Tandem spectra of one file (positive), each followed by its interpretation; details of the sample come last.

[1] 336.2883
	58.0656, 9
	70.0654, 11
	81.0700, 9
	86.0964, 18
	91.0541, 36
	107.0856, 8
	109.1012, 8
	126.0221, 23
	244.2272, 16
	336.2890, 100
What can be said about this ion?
C21H38NO2+; most likely C21H38NO2 as [M]+. No structure assigned. tR 3.0 min.
Possible structures for C21H38NO2 [M]+ (probability): C[N+](C)(CCCCCCCCCCC(O)CO)Cc1ccccc1 (in silico) 20%; something else 80%
Peaks: 336.2890 C21H38NO2+ (precursor); 244.2272 C14H30NO2+ loss of C7H8; 109.1012 C8H13+; 107.0856 C8H11+; 91.0541 C7H7+; 86.0964 C5H12N+; 81.0700 C6H9+; 70.0654 C4H8N+; 58.0656 C3H8N+

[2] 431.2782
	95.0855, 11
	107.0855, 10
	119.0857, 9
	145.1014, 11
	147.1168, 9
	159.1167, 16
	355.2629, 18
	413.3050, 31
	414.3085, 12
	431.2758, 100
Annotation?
Tentative composition C24H40NaO5+. tR 4.0 min.
Peaks: 431.2758 C24H40NaO5+ (precursor); 159.1167 C12H15+; 147.1168 C11H15+; 145.1014 C11H13+; 119.0857 C9H11+; 107.0855 C8H11+; 95.0855 C7H11+

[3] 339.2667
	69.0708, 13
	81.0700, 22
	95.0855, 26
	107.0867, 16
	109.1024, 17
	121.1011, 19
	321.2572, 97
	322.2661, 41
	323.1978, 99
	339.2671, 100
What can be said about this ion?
Composition C24H35O+; not identified further. tR 5.3 min.
Peaks: 339.2671 C24H35O+ (precursor); 322.2661 C24H34+•; 321.2572 C24H33+ loss of H2O; 121.1011 C9H13+; 95.0855 C7H11+; 81.0700 C6H9+; 69.0708 C5H9+

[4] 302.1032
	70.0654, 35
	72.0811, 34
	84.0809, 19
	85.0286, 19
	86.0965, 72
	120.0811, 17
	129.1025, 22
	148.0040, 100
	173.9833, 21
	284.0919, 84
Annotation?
Tentative composition C11H21NNaO5S+. tR 1.5 min.
Peaks: 284.0919 C11H19NNaO4S+ loss of H2O; 173.9833 C3H5NNaO4S+; 148.0040 C2H7NNaO3S+; 120.0811 C8H10N+; 86.0965 C5H12N+; 85.0286 C4H5O2+; 84.0809 C5H10N+; 72.0811 C4H10N+; 70.0654 C4H8N+

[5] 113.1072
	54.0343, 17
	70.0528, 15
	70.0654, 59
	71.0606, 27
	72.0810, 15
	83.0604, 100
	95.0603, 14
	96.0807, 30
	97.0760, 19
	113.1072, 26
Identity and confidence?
C6H13N2+; most likely C6H12N2 as [M+H]+. No structure assigned. tR 5.8 min.
Peaks: 113.1072 C6H13N2+ (precursor); 97.0760 C5H9N2+ loss of CH4; 96.0807 C6H10N+ loss of NH3; 83.0604 C4H7N2+ loss of C2H6; 72.0810 C4H10N+ loss of C2H3N; 71.0606 C3H7N2+ loss of C3H6; 70.0654 C4H8N+ loss of C2H5N; 54.0343 C3H4N+ loss of C3H9N

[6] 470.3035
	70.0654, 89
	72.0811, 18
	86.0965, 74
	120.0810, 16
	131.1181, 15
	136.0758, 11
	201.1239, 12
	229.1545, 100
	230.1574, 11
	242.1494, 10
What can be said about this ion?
Fragments with one fitting formula: 120.0810 C8H10N+, 86.0965 C5H12N+, 72.0811 C4H10N+, 70.0654 C4H8N+. tR 2.2 min.

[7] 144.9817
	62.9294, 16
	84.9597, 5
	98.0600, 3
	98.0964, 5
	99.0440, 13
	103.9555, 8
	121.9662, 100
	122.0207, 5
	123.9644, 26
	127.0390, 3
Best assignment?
Likely inorganic or metal-containing ion. tR 4.4 min.

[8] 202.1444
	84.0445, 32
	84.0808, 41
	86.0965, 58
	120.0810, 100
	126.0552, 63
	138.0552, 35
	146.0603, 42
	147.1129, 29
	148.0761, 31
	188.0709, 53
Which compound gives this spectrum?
Tentative composition C10H20NO3+. Much of the strong signal is not assigned to this ion. tR 1.7 min.

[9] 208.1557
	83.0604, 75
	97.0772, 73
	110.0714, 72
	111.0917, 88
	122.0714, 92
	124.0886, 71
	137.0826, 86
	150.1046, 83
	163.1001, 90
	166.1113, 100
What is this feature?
Tentative composition C10H18N5+. The call may need more than this one scan. tR 6.5 min.

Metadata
Organism: Mus musculus
Instrument: Q-Exactive
Preparation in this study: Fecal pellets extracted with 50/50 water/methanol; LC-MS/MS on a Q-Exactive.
Cage: 4
Latitude and longitude as deposited: 32.84 N, 117.26 W
Genotype: LDLR knockout
Extract: 50/50 water/methanol
Treatment: room air control
Material: feces
Setting: On counter
Time: collection 10
Medium: high-fat diet
Dose: 8 weeks
Title: Mouse Fecal Metabolites
Tags: Mouse, Fecal, Feces
